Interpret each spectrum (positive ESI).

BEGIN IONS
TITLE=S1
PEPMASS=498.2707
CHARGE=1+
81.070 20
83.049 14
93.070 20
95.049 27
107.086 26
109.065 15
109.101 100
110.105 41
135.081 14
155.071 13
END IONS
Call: Ion formula probably C25H40NO9+. Observed at 9.5 min.

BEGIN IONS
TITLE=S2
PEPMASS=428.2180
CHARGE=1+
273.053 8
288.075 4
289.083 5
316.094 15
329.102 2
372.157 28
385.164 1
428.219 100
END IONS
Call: Ion formula probably C23H30N3O5+. Another ion of the same compound would help confirm this. Observed at 9.5 min.

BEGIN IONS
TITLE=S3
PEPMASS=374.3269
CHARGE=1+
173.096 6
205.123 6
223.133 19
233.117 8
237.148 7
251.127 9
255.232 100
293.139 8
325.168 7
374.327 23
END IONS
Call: Ion formula probably C21H44NO4+. Observed at 9.5 min.

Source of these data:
Source given for the study: Ocean Environmental Samples
MS platform: Q Exactive
Study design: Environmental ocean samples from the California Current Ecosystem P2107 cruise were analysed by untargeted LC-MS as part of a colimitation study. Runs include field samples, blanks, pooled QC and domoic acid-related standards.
Method: Q Exactive
Project: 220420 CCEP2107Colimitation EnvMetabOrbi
